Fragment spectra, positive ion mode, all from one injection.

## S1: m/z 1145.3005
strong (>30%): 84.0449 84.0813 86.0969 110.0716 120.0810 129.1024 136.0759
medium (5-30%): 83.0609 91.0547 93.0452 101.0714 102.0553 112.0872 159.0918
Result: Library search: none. No confident formula. Small ions: 159.0918 C10H11N2+, 120.0810 C8H10N+, 112.0872 C5H10N3+, 110.0716 C5H8N3+, 102.0553 C4H8NO2+, 101.0714 C4H9N2O+, 93.0452 C5H5N2+, 91.0547 C7H7+, 86.0969 C5H12N+, 84.0813 C5H10N+, 84.0449 C4H6NO+, 83.0609 C4H7N2+. Possible markers: 120.0810 (phenylalanine immonium), 110.0716 (histidine immonium), 86.0969 (leucine or isoleucine immonium). It comes off at 2.4 min.

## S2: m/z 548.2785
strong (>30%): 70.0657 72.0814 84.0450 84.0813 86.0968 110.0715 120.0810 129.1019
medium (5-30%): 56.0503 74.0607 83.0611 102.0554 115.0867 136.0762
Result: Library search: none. No confident formula. Small ions: 136.0762 C8H10NO+, 120.0810 C8H10N+, 115.0867 C5H11N2O+, 110.0715 C5H8N3+, 102.0554 C4H8NO2+, 86.0968 C5H12N+, 84.0813 C5H10N+, 84.0450 C4H6NO+, 83.0611 C4H7N2+, 74.0607 C3H8NO+, 72.0814 C4H10N+, 70.0657 C4H8N+, 56.0503 C3H6N+. Possible markers: 136.0762 (tyrosine immonium), 120.0810 (phenylalanine immonium), 110.0715 (histidine immonium). It comes off at 2.4 min.

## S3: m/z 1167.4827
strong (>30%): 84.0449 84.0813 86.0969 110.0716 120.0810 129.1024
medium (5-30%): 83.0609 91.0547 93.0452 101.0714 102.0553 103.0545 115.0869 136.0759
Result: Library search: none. No confident formula. Small ions: 120.0810 C8H10N+, 115.0869 C5H11N2O+, 110.0716 C5H8N3+, 103.0545 C8H7+, 102.0553 C4H8NO2+, 101.0714 C4H9N2O+, 93.0452 C5H5N2+, 91.0547 C7H7+, 86.0969 C5H12N+, 84.0813 C5H10N+, 84.0449 C4H6NO+, 83.0609 C4H7N2+. Possible markers: 120.0810 (phenylalanine immonium), 110.0716 (histidine immonium), 86.0969 (leucine or isoleucine immonium). It comes off at 2.5 min.

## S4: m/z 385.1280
strong (>30%): 88.0220 [C3H6NS+] 134.0271 [C4H8NO2S+ (*SCCC(N)C(=O)O)] 136.0618
medium (5-30%): 137.0458 222.0292 250.0740 385.1276 [precursor]
weak (<5%): 70.0658 84.0812 86.0967 97.0287 112.0509 239.1060
Result: Likely S-adenosylhomocysteine, Nc1ncnc2c1ncn2C1OC(CSCCC(N)C(=O)O)C(O)C1O (C14H20N6O5S, [M+H]+). It comes off at 0.4 min.
Candidates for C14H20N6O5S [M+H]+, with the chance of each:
S-adenosylhomocysteine, Nc1ncnc2c1ncn2C1OC(CSCCC(N)C(=O)O)C(O)C1O 0.90
something else 0.10

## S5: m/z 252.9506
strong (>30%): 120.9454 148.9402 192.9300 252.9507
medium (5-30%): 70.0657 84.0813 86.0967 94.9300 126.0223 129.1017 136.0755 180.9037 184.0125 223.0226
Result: Reads as inorganic or metal-containing ion. It comes off at 0.3 min.

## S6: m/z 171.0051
strong (>30%): 98.9845 [H4O4P+ (C3H4O2 lost)]
medium (5-30%): 55.0550 72.0449 73.0290 [C3H5O2+ (H3PO4 lost)] 89.0714
weak (<5%): 69.0705 79.0547 83.0861 86.0969 88.9530 152.9945
Result: Ion C3H8O6P+, likely [M+H]+ of C3H7O6P; structure open. It comes off at 0.8 min.
Candidates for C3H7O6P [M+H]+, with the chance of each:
Dihydroxyacetone phosphate, O=C(CO)COP(=O)(O)O 0.34
something else 0.66

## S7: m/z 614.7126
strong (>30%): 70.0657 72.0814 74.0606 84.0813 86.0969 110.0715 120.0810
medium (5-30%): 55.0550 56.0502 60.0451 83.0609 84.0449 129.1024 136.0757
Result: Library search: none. No confident formula. Small ions: 120.0810 C8H10N+, 110.0715 C5H8N3+, 86.0969 C5H12N+, 84.0813 C5H10N+, 84.0449 C4H6NO+, 83.0609 C4H7N2+, 74.0606 C3H8NO+, 72.0814 C4H10N+, 70.0657 C4H8N+, 60.0451 C2H6NO+, 56.0502 C3H6N+, 55.0550 C4H7+. Possible markers: 120.0810 (phenylalanine immonium), 110.0715 (histidine immonium), 86.0969 (leucine or isoleucine immonium). It comes off at 2.4 min.

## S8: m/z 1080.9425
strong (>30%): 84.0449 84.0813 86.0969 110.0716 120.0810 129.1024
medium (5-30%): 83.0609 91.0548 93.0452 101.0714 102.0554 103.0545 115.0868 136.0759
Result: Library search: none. No confident formula. Small ions: 120.0810 C8H10N+, 115.0868 C5H11N2O+, 110.0716 C5H8N3+, 103.0545 C8H7+, 102.0554 C4H8NO2+, 101.0714 C4H9N2O+, 93.0452 C5H5N2+, 91.0548 C7H7+, 86.0969 C5H12N+, 84.0813 C5H10N+, 84.0449 C4H6NO+, 83.0609 C4H7N2+. Possible markers: 120.0810 (phenylalanine immonium), 110.0716 (histidine immonium), 86.0969 (leucine or isoleucine immonium). It comes off at 2.4 min.

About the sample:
Sample origin: Golden Syrian hamster
Mass spectrometer: Q Exactive Plus
Run details: treatment: no antibiotics; health: infected with Leishmania donovani; method: C8 column, positive mode, Q Exactive Plus; material: spleen
Study: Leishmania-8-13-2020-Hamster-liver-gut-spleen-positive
